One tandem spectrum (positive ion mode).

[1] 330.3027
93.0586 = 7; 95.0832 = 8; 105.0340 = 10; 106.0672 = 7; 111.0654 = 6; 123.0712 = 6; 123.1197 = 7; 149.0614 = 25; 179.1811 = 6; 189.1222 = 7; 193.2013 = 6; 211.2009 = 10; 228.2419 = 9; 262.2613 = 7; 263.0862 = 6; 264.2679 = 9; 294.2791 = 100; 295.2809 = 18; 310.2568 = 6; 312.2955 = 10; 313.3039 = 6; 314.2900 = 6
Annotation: Tentative composition C19H40NO3+. It comes off at 5.0 min.
Ranked candidates for C19H39NO3 [M+H]+: methyl 2-amino-3-hydroxyoctadecanoate, CCCCCCCCCCCCCCCC(O)C(N)C(=O)OC: 4%; 3,4-dihydroxy-N-pentadecylbutanamide, CCCCCCCCCCCCCCCNC(=O)CC(O)CO: 3%; CCCCCCCCCCCCCCC(O)CC(=O)NCCO (in silico): 3%; something else: 90%
Annotated peaks: 95.0832: C7H11+; 264.2679: C18H34N+ (CH6O3 lost); 294.2791: C19H36NO+ (2 H2O lost)

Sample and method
Species: Homo sapiens
Instrument: maXis
This injection: material: skin swab
Study: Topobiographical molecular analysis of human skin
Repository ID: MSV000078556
